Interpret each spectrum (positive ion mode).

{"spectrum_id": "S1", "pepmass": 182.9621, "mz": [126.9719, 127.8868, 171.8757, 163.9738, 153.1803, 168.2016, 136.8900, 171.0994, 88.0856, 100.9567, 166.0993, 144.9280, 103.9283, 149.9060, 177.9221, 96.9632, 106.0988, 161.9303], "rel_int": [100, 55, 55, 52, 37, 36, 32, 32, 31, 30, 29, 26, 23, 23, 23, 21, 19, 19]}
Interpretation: Precursor loses C3H2O3 to 96.9632. It comes off at 0.6 min. CE 15.

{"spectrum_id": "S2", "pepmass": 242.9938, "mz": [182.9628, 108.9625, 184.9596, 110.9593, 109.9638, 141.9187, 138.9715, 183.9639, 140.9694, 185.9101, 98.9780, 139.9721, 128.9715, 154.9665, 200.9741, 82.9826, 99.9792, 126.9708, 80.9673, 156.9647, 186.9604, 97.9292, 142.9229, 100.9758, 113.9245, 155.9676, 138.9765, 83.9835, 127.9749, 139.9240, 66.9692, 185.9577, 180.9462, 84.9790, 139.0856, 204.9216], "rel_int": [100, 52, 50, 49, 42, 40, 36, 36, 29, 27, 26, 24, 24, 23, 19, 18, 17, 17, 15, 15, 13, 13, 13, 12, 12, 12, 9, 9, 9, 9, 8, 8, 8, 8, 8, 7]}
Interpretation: Reads as inorganic or metal-containing ion. It comes off at 0.6 min. CE 15.

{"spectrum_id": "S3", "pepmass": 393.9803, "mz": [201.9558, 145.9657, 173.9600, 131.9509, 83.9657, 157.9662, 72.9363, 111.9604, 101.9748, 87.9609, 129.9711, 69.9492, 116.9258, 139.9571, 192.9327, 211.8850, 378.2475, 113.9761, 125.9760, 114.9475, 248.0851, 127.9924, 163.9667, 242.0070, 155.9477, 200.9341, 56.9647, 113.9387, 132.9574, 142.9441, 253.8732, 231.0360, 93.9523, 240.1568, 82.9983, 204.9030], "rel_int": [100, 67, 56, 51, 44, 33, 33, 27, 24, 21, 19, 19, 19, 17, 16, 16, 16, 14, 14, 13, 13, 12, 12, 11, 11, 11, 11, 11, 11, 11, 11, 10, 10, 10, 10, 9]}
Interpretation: Formula candidates: C10H8N3O12S+ (score 0.28, explains 72%). It comes off at 1.0 min. CE 15.

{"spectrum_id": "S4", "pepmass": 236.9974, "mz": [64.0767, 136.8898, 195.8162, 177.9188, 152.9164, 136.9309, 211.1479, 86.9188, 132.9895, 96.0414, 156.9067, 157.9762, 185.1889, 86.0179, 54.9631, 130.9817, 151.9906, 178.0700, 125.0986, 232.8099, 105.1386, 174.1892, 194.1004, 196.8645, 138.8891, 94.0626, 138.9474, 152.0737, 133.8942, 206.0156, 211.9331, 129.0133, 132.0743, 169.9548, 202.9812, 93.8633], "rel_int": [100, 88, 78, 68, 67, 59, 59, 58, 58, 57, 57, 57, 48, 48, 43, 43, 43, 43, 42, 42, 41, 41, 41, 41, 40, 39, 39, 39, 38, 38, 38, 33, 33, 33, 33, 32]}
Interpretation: Unknown. It comes off at 1.1 min. CE 15.

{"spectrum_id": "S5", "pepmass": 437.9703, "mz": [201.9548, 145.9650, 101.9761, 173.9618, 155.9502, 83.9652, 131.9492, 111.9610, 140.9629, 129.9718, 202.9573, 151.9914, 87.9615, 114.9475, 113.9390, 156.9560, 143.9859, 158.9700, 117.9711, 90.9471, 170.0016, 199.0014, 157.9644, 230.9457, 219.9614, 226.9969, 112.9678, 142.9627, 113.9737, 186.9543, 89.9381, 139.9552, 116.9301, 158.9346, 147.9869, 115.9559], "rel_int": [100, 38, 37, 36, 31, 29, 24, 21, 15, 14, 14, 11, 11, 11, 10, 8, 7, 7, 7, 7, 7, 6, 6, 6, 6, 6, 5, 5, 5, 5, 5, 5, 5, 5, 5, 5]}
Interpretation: Reads as inorganic or metal-containing ion. It comes off at 1.1 min. CE 15.

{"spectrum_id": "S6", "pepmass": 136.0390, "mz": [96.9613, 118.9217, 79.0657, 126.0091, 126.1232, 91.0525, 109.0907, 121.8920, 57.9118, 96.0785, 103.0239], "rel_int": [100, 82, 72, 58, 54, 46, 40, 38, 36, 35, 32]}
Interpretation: Best ion formula, uncertain: C7H6NO2+. Some main peaks are unassigned, so the spectrum may be mixed. It comes off at 1.5 min. CE 15.

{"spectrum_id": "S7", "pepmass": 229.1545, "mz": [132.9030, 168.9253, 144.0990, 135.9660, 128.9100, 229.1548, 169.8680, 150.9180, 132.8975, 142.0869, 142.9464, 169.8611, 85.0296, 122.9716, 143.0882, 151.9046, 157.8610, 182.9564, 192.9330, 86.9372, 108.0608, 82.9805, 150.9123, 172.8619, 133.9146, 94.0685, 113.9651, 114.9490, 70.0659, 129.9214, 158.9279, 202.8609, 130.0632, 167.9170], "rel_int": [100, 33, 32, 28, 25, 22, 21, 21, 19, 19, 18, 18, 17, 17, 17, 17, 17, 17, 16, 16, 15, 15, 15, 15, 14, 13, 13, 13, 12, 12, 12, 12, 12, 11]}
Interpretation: No confident match or formula. It comes off at 1.6 min. CE 15.

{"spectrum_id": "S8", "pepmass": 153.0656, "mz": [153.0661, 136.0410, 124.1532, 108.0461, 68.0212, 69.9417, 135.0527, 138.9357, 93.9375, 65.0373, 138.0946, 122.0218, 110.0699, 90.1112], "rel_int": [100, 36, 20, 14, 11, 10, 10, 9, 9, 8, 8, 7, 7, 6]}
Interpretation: The ion is C7H9N2O2+. A better scan would help confirm this. It comes off at 1.6 min. CE 15.

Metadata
MS platform: Waters SYNAPT G2-S
